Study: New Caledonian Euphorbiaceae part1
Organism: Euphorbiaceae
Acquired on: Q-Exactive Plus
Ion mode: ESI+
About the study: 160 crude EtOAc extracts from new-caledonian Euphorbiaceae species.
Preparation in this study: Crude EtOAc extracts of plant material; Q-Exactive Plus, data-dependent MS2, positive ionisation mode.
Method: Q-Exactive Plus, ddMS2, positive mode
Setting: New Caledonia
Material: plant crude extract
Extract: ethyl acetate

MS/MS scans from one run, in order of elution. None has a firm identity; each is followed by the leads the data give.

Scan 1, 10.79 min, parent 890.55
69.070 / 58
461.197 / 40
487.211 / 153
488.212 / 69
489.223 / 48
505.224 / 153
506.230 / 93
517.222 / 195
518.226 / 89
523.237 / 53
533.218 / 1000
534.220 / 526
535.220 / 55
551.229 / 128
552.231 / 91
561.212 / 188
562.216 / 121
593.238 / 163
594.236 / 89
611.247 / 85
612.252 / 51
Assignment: Likely formula C54H72N4O7 ([M+H]+, ion C54H73N4O7+). Class: Tetrapyrroles and derivatives. What was isolated is the M+1 isotope of that ion. (p = 0.83)

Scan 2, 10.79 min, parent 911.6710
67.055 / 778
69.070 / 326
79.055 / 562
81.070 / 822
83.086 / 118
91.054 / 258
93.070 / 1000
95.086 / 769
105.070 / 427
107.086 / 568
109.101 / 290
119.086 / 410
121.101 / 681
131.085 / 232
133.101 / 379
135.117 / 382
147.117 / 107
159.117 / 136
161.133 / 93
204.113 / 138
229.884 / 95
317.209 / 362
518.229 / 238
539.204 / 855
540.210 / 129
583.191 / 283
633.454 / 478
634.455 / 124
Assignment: By mass alone: 161.133 C12H17+, 159.117 C12H15+, 147.117 C11H15+, 135.117 C10H15+, 133.101 C10H13+, 131.085 C10H11+, 121.101 C9H13+, 119.086 C9H11+, 109.101 C8H13+, 107.086 C8H11+, 105.070 C8H9+, 95.086 C7H11+, 93.070 C7H9+, 91.054 C7H7+, 83.086 C6H11+, 81.070 C6H9+, 79.055 C6H7+, 69.070 C5H9+, 67.055 C5H7+.

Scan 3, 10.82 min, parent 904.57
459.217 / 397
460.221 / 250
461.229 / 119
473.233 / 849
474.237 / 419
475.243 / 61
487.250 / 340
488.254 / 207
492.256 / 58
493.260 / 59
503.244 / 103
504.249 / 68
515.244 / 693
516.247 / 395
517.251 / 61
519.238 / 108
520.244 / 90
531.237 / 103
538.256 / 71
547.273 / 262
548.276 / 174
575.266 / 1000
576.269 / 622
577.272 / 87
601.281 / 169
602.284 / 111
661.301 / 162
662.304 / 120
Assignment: Likely formula C55H74N4O7 ([M+H]+, ion C55H75N4O7+). What was isolated is the M+1 isotope of that ion. (p = 0.89)

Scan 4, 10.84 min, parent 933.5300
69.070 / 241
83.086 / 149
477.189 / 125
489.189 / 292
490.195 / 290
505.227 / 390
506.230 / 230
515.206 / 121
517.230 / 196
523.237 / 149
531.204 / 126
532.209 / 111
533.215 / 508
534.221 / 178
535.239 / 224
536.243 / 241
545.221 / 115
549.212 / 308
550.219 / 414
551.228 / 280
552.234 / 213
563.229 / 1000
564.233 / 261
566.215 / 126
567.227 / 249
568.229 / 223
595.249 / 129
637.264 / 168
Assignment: By mass alone: 83.086 C6H11+, 69.070 C5H9+.

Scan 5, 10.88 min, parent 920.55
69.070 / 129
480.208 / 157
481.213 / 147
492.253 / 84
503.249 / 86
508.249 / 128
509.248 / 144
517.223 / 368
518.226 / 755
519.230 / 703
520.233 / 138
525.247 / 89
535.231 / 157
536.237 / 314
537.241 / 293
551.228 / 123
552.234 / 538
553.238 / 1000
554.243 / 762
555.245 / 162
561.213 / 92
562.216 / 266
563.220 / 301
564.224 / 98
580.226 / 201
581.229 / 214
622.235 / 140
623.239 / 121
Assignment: By mass alone: 69.070 C5H9+.

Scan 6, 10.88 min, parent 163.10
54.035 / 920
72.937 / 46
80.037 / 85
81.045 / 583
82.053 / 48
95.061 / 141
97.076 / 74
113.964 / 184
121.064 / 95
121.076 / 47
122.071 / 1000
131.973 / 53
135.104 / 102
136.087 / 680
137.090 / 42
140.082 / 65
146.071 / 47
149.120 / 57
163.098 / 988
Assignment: By mass alone: 95.061 C5H7N2+, 81.045 C4H5N2+.

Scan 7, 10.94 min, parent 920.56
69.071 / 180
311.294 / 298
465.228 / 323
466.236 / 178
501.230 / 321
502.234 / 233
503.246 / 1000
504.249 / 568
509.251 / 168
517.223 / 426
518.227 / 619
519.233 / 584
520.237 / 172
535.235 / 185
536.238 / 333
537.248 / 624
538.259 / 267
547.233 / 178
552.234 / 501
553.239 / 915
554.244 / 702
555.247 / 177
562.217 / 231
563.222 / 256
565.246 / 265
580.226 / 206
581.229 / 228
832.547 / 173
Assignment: Tentative composition C55H75N4O8+. What was isolated is the M+1 isotope of that ion. (p = 0.72)

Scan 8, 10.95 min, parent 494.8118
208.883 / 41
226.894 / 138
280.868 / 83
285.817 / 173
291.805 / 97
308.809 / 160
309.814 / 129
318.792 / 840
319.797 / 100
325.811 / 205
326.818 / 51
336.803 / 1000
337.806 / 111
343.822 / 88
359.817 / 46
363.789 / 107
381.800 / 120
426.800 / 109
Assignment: Likely inorganic or metal-containing ion. (p = 0.80)

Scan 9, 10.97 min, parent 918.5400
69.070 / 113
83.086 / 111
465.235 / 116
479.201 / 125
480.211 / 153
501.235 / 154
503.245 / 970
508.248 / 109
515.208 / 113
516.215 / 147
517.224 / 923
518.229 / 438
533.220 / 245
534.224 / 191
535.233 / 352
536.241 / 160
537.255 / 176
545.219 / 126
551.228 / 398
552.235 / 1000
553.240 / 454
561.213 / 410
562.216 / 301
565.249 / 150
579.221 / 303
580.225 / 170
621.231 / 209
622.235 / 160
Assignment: By mass alone: 83.086 C6H11+, 69.070 C5H9+.

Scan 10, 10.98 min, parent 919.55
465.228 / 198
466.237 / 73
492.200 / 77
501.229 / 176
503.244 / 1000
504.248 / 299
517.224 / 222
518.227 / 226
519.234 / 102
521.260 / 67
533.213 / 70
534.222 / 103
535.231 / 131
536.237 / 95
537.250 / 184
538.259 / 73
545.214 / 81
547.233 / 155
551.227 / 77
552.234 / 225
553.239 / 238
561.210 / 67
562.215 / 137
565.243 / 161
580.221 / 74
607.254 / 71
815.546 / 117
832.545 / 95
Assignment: Tentative composition C55H73N4O8+. What was isolated is the M+2 isotope of that ion. (p = 0.67)

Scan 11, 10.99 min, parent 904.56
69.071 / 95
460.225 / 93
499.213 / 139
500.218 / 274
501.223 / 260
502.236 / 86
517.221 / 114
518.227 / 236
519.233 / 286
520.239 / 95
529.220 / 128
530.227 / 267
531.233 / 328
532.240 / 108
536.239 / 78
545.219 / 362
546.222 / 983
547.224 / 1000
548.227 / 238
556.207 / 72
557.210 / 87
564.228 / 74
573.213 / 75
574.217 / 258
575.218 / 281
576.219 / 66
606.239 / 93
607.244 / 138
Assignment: By mass alone: 69.071 C5H9+.
